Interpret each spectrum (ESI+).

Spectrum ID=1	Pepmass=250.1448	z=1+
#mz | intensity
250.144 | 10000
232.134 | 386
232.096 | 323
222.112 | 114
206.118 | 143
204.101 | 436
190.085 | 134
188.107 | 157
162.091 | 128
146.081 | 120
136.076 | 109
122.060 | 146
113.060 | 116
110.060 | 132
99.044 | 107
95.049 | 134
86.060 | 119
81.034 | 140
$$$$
Losses from the precursor: H2O to 232.134. Low-mass fragments fit 146.081 C6H12NO3+, 136.076 C8H10NO+, 122.060 C7H8NO+, 110.060 C6H8NO+, 95.049 C6H7O+, 86.060 C4H8NO+, 81.034 C5H5O+. Commonly read as 136.076 (tyrosine immonium), though other structures fit. tR 62 s.

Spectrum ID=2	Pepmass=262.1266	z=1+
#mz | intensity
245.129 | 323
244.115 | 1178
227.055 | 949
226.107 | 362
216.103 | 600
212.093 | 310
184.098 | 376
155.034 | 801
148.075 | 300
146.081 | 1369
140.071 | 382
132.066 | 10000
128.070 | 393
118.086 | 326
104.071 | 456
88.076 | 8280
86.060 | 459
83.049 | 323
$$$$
Candidate ion formulas, none certain: C9H21NNaO6+, score 0.25. Low-mass fragments fit 132.066 C5H10NO3+, 88.076 C4H10NO+. tR 63 s.

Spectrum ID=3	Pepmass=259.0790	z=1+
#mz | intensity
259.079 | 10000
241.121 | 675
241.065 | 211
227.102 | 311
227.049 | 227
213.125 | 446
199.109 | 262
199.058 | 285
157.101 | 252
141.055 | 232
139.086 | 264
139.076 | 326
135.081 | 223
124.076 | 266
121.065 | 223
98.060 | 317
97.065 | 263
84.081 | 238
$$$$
Losses from the precursor: C2H4O2 to 199.058. Low-mass fragments fit 157.101 C12H13+, 135.081 C9H11O+, 124.076 C7H10NO+, 121.065 C8H9O+, 98.060 C5H8NO+, 84.081 C5H10N+. Commonly read as 84.081 (lysine or pipecolate immonium), though other structures fit. tR 63 s.

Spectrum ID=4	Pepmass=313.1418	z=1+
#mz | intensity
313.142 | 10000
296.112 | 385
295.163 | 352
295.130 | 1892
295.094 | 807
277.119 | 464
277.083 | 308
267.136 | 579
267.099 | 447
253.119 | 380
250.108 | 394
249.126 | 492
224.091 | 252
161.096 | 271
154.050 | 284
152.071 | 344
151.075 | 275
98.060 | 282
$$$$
Losses from the precursor: CH2O2 to 267.136, C2H6O to 267.099, CH2O2 + H2O to 249.126. Low-mass fragments fit 98.060 C5H8NO+. tR 64 s.

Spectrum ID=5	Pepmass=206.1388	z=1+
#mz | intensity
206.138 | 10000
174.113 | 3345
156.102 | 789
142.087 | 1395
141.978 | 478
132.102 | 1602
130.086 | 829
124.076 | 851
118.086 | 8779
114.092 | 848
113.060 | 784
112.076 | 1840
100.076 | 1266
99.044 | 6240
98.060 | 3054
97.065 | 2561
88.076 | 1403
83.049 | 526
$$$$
C9H20NO4+; most likely C9H19NO4 as [M+H]+. No structure assigned. This scan alone may not settle the call. tR 64 s.
Fragment ions: 83.049 C5H7O+; 88.076 C4H10NO+; 97.065 C6H9O+; 98.060 C5H8NO+; 99.044 C5H7O2+; 100.076 C5H10NO+; 112.076 C6H10NO+ (C3H10O3 lost); 113.060 C6H9O2+ (C3H11NO2 lost); 114.092 C6H12NO+ (C3H8O3 lost); 118.086 C5H12NO2+ (C4H8O2 lost); 124.076 C7H10NO+ (C2H10O3 lost); 130.086 C6H12NO2+ (C3H8O2 lost); 132.102 C6H14NO2+ (C3H6O2 lost); 142.087 C7H12NO2+ (C2H8O2 lost); 156.102 C8H14NO2+ (CH6O2 lost); 174.113 C8H16NO3+ (CH4O lost); 206.138 precursor

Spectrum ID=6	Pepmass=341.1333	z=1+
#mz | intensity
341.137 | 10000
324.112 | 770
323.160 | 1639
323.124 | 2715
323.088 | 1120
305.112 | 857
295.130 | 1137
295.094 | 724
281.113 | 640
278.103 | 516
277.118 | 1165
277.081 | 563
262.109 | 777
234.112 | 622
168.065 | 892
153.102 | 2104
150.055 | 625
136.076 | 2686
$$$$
Candidate ion formulas, none certain: C15H21N2O7+, score 0.58. If right, neutral C15H20N2O7, [M+H]+. Under C15H21N2O7+: fragment formulas: 323.124 C15H19N2O6+, 305.112 C15H17N2O5+, 295.130 C14H19N2O5+, 295.094 C13H15N2O6+, 281.113 C13H17N2O5+, 278.103 C14H16NO5+, 277.118 C14H17N2O4+, 277.081 C13H13N2O5+, 262.109 C14H16NO4+, 234.112 C13H16NO3+, 168.065 C8H10NO3+, 153.102 C8H13N2O+, 150.055 C8H8NO2+, 136.076 C8H10NO+. Losses from the precursor: H2O to 323.124, 2 H2O to 305.112, C2H4O2 to 281.113, CH2O2 + H2O to 277.118. tR 65 s.

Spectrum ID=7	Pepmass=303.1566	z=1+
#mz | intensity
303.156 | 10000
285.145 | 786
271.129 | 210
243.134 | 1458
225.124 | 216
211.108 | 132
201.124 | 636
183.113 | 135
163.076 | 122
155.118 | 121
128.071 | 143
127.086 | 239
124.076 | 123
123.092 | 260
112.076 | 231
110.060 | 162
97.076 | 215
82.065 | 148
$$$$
C13H23N2O6+; most likely C13H22N2O6 as [M+H]+. No structure assigned. tR 66 s.
Fragment ions: 82.065 C5H8N+; 97.076 C5H9N2+; 110.060 C6H8NO+; 112.076 C6H10NO+; 123.092 C7H11N2+; 124.076 C7H10NO+; 127.086 C6H11N2O+; 128.071 C6H10NO2+; 155.118 C8H15N2O+; 163.076 C10H11O2+; 183.113 C9H15N2O2+; 201.124 C9H17N2O3+; 211.108 C10H15N2O3+ (C3H8O3 lost); 225.124 C11H17N2O3+ (C2H6O3 lost); 243.134 C11H19N2O4+ (C2H4O2 lost); 271.129 C12H19N2O5+ (CH4O lost); 285.145 C13H21N2O5+ (H2O lost); 303.156 precursor

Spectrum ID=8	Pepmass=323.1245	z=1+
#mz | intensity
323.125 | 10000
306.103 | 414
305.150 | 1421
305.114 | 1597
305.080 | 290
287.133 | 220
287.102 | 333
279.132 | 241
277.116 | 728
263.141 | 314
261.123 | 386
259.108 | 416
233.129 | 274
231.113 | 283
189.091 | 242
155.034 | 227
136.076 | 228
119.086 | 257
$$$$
Tentative composition C15H19N2O6+. tR 67 s.
Fragment ions: 119.086 C9H11+; 136.076 C8H10NO+; 155.034 C7H7O4+; 189.091 C12H13O2+; 231.113 C13H15N2O2+ (C2H4O4 lost); 233.129 C13H17N2O2+ (C2H2O4 lost); 259.108 C14H15N2O3+ (CH2O2 + H2O lost); 261.123 C14H17N2O3+ (CH2O3 lost); 287.102 C15H15N2O4+ (2 H2O lost); 305.114 C15H17N2O5+ (H2O lost); 323.125 precursor

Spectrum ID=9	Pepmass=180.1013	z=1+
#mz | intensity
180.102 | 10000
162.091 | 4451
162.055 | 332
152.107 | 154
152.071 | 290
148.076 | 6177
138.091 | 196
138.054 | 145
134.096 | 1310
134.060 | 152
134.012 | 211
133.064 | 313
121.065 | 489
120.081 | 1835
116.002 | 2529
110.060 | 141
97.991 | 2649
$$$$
C10H14NO2+; most likely C10H13NO2 as [M+H]+. No structure assigned. tR 67 s.
Fragment ions: 120.081 C8H10N+ (C2H4O2 lost); 121.065 C8H9O+ (C2H5NO lost); 133.064 C9H9O+ (CH5NO lost); 134.096 C9H12N+ (CH2O2 lost); 148.076 C9H10NO+ (CH4O lost); 152.071 C8H10NO2+ (C2H4 lost); 162.091 C10H12NO+ (H2O lost); 180.102 precursor

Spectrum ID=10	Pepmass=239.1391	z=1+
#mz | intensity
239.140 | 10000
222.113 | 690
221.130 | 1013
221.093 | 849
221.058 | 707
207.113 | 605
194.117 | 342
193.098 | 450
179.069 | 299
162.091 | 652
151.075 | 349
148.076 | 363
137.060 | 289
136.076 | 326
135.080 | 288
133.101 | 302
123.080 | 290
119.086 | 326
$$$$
Tentative composition C12H19N2O3+. tR 67 s.
Fragment ions: 119.086 C9H11+; 123.080 C8H11O+; 133.101 C10H13+; 135.080 C9H11O+; 136.076 C8H10NO+; 137.060 C8H9O2+; 148.076 C9H10NO+ (C3H9NO2 lost); 151.075 C9H11O2+ (C3H8N2O lost); 162.091 C10H12NO+ (C2H7NO2 lost); 193.098 C10H13N2O2+ (C2H6O lost); 194.117 C11H16NO2+ (CH3NO lost); 207.113 C11H15N2O2+ (CH4O lost); 222.113 C12H16NO3+ (NH3 lost); 239.140 precursor

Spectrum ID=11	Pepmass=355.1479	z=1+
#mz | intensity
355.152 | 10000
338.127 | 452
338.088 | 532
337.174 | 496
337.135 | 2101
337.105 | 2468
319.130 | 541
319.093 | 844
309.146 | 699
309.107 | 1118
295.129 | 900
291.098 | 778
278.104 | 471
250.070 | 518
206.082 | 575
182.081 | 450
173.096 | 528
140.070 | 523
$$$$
No annotation. tR 68 s.

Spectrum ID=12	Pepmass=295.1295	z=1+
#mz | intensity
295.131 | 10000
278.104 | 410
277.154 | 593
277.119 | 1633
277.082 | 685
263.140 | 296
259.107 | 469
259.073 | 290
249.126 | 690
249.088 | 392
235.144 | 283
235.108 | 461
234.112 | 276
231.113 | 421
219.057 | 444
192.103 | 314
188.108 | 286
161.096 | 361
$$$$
C14H19N2O5+; most likely C14H18N2O5 as [M+H]+. No structure assigned. tR 71 s.
Fragment ions: 161.096 C11H13O+; 188.108 C12H14NO+; 192.103 C11H14NO2+; 231.113 C13H15N2O2+ (CH2O2 + H2O lost); 234.112 C13H16NO3+ (CH3NO2 lost); 235.108 C12H15N2O3+ (C2H4O2 lost); 249.088 C12H13N2O4+ (C2H6O lost); 277.119 C14H17N2O4+ (H2O lost); 278.104 C14H16NO5+ (NH3 lost); 295.131 precursor

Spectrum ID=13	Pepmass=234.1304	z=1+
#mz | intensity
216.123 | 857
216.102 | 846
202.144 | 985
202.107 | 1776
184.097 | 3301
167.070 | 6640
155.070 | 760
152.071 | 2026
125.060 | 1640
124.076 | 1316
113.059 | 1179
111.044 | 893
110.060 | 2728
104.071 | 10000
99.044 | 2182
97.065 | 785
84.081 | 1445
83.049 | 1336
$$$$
Low-mass fragments fit 84.081 C5H10N+. tR 74 s.

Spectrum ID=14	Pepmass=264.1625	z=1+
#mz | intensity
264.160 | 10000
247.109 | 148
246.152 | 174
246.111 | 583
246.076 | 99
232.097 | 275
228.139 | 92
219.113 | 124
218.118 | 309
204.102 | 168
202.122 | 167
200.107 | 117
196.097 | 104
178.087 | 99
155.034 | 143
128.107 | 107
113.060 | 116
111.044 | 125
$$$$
Losses from the precursor: H2O to 246.152. Low-mass fragments fit 128.107 C7H14NO+. tR 80 s.

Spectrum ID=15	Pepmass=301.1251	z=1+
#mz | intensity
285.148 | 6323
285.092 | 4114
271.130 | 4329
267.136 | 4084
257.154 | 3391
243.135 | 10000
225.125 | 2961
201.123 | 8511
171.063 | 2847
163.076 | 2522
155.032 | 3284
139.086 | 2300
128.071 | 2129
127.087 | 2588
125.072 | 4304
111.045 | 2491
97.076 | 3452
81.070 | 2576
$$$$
Low-mass fragments fit 111.045 C6H7O2+, 97.076 C5H9N2+, 81.070 C6H9+. tR 81 s.

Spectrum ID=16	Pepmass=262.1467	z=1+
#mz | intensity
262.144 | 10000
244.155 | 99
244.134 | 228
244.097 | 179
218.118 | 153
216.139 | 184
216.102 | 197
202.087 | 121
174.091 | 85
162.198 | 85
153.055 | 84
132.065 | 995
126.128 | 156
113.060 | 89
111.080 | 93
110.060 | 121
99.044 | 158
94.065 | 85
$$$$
Candidate ion formulas, none certain: C12H24NO3S+, score 0.72. If right, neutral C12H23NO3S, [M+H]+. Under C12H24NO3S+: main product ions: 132.065 C5H10NO3+, 126.128 C8H16N+, 113.060 C6H9O2+, 111.080 C7H11O+, 110.060 C6H8NO+, 99.044 C5H7O2+, 94.065 C6H8N+. tR 85 s.

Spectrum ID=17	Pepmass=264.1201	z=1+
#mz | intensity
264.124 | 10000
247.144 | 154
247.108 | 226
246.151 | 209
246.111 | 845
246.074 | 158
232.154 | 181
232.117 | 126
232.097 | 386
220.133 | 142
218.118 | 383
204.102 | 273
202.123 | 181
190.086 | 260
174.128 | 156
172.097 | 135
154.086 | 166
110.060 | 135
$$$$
Low-mass fragments fit 154.086 C8H12NO2+. tR 91 s.

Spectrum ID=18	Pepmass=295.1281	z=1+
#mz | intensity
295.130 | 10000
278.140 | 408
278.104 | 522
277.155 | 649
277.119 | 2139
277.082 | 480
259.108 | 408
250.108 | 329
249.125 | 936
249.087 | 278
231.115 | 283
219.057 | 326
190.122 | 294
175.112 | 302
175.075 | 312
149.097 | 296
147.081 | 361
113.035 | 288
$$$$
Tentative composition C14H19N2O5+. tR 94 s.
Fragment ions: 113.035 C4H5N2O2+; 147.081 C10H11O+; 149.097 C10H13O+; 175.075 C11H11O2+; 175.112 C12H15O+; 190.122 C12H16NO+; 249.087 C12H13N2O4+ (C2H6O lost); 250.108 C13H16NO4+ (CH3NO lost); 259.108 C14H15N2O3+ (2 H2O lost); 277.119 C14H17N2O4+ (H2O lost); 295.130 precursor

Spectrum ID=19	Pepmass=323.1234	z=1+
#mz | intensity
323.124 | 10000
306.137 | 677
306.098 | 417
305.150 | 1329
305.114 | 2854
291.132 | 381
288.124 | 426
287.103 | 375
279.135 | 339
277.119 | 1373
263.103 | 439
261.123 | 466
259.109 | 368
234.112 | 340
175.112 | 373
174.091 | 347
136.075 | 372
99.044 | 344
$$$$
The ion is C15H19N2O6+. This scan alone may not settle the call. tR 95 s.
Fragment ions: 99.044 C5H7O2+; 136.075 C8H10NO+; 174.091 C11H12NO+; 175.112 C12H15O+; 234.112 C13H16NO3+ (C2H3NO3 lost); 259.109 C14H15N2O3+ (CH2O2 + H2O lost); 261.123 C14H17N2O3+ (CH2O3 lost); 263.103 C13H15N2O4+ (C2H4O2 lost); 277.119 C14H17N2O4+ (CH2O2 lost); 279.135 C14H19N2O4+ (CO2 lost); 287.103 C15H15N2O4+ (2 H2O lost); 305.114 C15H17N2O5+ (H2O lost); 306.098 C15H16NO6+ (NH3 lost); 323.124 precursor

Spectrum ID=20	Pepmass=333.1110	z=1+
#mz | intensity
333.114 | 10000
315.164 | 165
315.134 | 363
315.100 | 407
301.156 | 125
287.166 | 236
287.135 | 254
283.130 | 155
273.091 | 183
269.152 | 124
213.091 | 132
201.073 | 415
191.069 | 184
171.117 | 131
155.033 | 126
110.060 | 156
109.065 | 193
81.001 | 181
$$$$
Losses from the precursor: H2O to 315.100, C2H4O2 to 273.091. Low-mass fragments fit 171.117 C13H15+, 110.060 C6H8NO+. tR 96 s.

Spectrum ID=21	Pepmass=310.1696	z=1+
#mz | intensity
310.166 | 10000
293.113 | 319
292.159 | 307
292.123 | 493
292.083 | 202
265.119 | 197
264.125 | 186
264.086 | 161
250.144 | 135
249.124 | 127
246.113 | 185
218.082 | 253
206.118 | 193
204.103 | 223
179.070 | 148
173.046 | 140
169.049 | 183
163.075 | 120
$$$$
Losses from the precursor: H2O to 292.159. tR 98 s.

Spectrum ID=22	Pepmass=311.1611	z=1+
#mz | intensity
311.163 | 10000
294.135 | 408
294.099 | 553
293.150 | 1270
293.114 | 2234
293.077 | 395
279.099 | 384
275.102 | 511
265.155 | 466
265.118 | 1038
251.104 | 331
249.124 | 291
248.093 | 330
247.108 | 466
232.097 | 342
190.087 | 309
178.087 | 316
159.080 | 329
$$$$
Losses from the precursor: NH3 to 294.135, H2O to 293.150, C2H6O to 265.118. tR 100 s.

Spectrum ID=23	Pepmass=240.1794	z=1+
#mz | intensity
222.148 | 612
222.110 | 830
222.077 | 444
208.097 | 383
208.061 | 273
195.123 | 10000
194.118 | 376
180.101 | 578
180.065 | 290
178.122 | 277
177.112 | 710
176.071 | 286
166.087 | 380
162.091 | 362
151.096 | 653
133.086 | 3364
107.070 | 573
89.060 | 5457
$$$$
Tentatively 3,6,9,12-Tetraoxatetradecan-1-ol, CCOCCOCCOCCOCCO (C10H22O5, [M+NH4]+). This scan alone may not settle the call. tR 100 s.
Fragment ions: 89.060 C4H9O2+; 107.070 C4H11O3+; 151.096 C6H15O4+ (C4H11NO lost); 177.112 C8H17O4+ (C2H9NO lost); 195.123 C8H19O5+ (C2H7N lost)
Possible structures for C10H22O5 [M+NH4]+ (probability): 3,6,9,12-Tetraoxatetradecan-1-ol, CCOCCOCCOCCOCCO (56%); other (44%)

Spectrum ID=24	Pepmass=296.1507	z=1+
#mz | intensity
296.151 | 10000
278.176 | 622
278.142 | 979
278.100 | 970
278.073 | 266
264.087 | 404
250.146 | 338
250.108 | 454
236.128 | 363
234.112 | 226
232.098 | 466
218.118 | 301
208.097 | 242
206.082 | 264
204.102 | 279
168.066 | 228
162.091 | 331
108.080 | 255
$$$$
Tentative composition C15H22NO5+. This scan alone may not settle the call. tR 105 s.
Fragment ions: 108.080 C7H10N+; 162.091 C10H12NO+; 168.066 C8H10NO3+; 204.102 C12H14NO2+ (C3H8O3 lost); 206.082 C11H12NO3+ (C4H10O2 lost); 208.097 C11H14NO3+ (C4H8O2 lost); 218.118 C13H16NO2+ (C2H6O3 lost); 232.098 C13H14NO3+ (C2H8O2 lost); 234.112 C13H16NO3+ (C2H6O2 lost); 236.128 C13H18NO3+ (C2H4O2 lost); 250.108 C13H16NO4+ (C2H6O lost); 296.151 precursor

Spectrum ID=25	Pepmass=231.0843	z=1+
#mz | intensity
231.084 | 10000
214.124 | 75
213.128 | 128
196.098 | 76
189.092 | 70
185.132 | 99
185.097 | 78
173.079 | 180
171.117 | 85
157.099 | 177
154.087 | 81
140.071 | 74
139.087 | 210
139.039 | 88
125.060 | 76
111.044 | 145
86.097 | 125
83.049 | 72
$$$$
Low-mass fragments fit 171.117 C13H15+, 154.087 C8H12NO2+, 140.071 C7H10NO2+, 139.087 C7H11N2O+. tR 105 s.

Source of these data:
Source given for the study: environmental samples
Mass spectrometer: Q Exactive
Setting: Station M
Material: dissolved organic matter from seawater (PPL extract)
Extract: solid phase extraction (PPL), methanol
Method: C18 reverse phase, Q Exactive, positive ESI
Project: Lab ETNP 2017 and 2018
